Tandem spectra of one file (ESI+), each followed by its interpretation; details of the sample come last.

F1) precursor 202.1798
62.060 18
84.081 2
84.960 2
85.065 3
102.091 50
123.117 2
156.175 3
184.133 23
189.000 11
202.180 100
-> Tentatively 4-Hydroxy-1-(2-hydroxyethyl)-2,2,6,6-tetramethylpiperidine, CC1(C)CC(O)CC(C)(C)N1CCO or a related isomer (C11H23NO2, [M+H]+). It comes off at 0.3 min.
Peak assignments: 62.060 C2H8NO+ | 84.081 C5H10N+ | 85.065 C5H9O+ | 102.091 C5H12NO+ | 123.117 C9H15+ loss of C2H9NO2 | 156.175 C10H22N+ loss of CH2O2 | 202.180 precursor
Structure candidates for C11H23NO2 [M+H]+, most likely first: 46% 4-Hydroxy-1-(2-hydroxyethyl)-2,2,6,6-tetramethylpiperidine, CC1(C)CC(O)CC(C)(C)N1CCO | 9% 1-hydroxy-2,2,6-trimethyl-6-propylpiperidin-4-ol, CCCC1(C)CC(O)CC(C)(C)N1O | 7% 1-(2-hydroxyethyl)-2,2,5,5-tetramethylpiperidin-4-ol, CC1(C)CN(CCO)C(C)(C)CC1O | 4% 1-(2-hydroxyethyl)-2,2,6,6-tetramethylpiperidin-3-ol, CC1(C)CCC(O)C(C)(C)N1CCO | 4% 1-(2-hydroxyethyl)-2,2,5,6-tetramethylpiperidin-4-ol, CC1C(O)CC(C)(C)N(CCO)C1C | 30% something else

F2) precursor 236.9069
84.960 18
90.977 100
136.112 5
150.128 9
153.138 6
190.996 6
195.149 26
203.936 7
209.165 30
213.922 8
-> Reads as inorganic or metal-containing ion. It comes off at 0.3 min.

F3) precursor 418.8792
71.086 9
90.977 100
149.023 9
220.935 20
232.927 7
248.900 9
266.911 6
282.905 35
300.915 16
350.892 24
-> Reads as inorganic or metal-containing ion. It comes off at 0.3 min.

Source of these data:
Mass spectrometer: Q Exactive
Study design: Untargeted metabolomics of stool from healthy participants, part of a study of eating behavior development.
Method: C18 RP-UHPLC, Q Exactive, positive mode
Run type: blank
Data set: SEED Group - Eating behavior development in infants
Keywords: Metabolomics
